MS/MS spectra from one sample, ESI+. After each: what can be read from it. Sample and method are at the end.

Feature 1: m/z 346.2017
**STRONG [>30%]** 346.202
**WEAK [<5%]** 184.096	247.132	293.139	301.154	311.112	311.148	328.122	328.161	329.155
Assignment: Tentative composition C20H28NO4+. RT = 235 s

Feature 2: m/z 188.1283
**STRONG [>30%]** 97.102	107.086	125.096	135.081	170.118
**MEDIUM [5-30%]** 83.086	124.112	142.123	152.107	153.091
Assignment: [M+H]+ of C9H17NO3; best candidate, uncertain: 9-amino-9-oxononanoic acid, NC(=O)CCCCCCCC(=O)O. RT = 238 s.
Fragment ions: 83.086 C6H11+; 97.102 C7H13+; 107.086 C8H11+; 124.112 C8H14N+; 125.096 C8H13O+; 135.081 C9H11O+; 142.123 C8H16NO+; 152.107 C9H14NO+; 153.091 C9H13O2+; 170.118 C9H16NO2+
Chance of each structure for C9H17NO3 [M+H]+: 9-amino-9-oxononanoic acid, NC(=O)CCCCCCCC(=O)O (0.53); 8-amino-7-oxononanoic acid, CC(N)C(=O)CCCCCC(=O)O (0.07); 8-amino-2-methyl-8-oxooctanoic acid, CC(CCCCCC(N)=O)C(=O)O (0.05); something else (0.35)

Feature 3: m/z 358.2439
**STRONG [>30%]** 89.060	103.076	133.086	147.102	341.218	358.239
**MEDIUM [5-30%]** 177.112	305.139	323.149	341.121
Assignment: [M+NH4]+ of C15H32O8; a weak lead is COCCOCCOCCOCCOCCOCCOCCO or something close to it. Class: Organooxygen compounds. RT = 240 s.
Fragment ions: 89.060 C4H9O2+; 103.076 C5H11O2+; 147.102 C7H15O3+; 177.112 C8H17O4+; 341.218 C15H33O8+
Chance of each structure for C15H32O8 [M+NH4]+: COCCOCCOCCOCCOCCOCCOCCO (0.40); something else (0.60)

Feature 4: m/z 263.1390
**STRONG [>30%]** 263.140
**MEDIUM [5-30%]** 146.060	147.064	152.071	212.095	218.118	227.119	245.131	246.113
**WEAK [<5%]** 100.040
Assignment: Composition C14H19N2O3+; not identified further. RT = 242 s.
Fragment ions: 100.040 C4H6NO2+; 146.060 C9H8NO+; 152.071 C8H10NO2+; 212.095 C13H12N2O+•; 218.118 C13H16NO2+; 227.119 C14H15N2O+; 246.113 C14H16NO3+; 263.140 C14H19N2O3+ (precursor)

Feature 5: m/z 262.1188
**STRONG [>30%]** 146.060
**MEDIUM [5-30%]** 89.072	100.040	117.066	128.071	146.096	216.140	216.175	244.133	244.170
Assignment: Ion C13H16N3O3+, likely [M+H]+ of C13H15N3O3; structure open. RT = 243 s.
Fragment ions: 89.072 C3H9N2O+; 100.040 C4H6NO2+; 117.066 C4H9N2O2+; 128.071 C6H10NO2+; 146.060 C9H8NO+; 146.096 C10H12N+

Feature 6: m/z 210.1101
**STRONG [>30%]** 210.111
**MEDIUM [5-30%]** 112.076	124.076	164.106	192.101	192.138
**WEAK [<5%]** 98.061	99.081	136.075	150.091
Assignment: Tentative composition C9H17NNaO3+. RT = 244 s.
Fragment ions: 98.061 C5H8NO+; 99.081 C6H11O+; 112.076 C6H10NO+; 124.076 C7H10NO+; 136.075 C8H10NO+; 192.101 C9H15NNaO2+; 210.111 C9H17NNaO3+ (precursor)

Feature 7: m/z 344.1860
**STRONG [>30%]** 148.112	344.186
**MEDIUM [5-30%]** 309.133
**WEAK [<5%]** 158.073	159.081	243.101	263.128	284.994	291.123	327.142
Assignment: Tentative composition C20H26NO4+. RT = 252 s.
Fragment ions: 148.112 C10H14N+; 159.081 C11H11O+; 344.186 C20H26NO4+ (precursor)

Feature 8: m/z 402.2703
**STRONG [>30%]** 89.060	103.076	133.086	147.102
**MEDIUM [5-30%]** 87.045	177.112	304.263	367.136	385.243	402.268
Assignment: [M+NH4]+ of C17H36O9, probably COCCOCCOCCOCCOCCOCCOCCOCCO. Class: Organooxygen compounds. RT = 254 s.
Fragment ions: 87.045 C4H7O2+; 89.060 C4H9O2+; 103.076 C5H11O2+; 147.102 C7H15O3+; 177.112 C8H17O4+; 385.243 C17H37O9+; 402.268 C17H40NO9+ (precursor)
Chance of each structure for C17H36O9 [M+NH4]+: COCCOCCOCCOCCOCCOCCOCCOCCO (0.75); something else (0.25)

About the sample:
Source given for the study: environmental samples
Instrument: Q Exactive
Extract: solid-phase extraction, PPL cartridge
Material: seawater dissolved organic matter
Setting: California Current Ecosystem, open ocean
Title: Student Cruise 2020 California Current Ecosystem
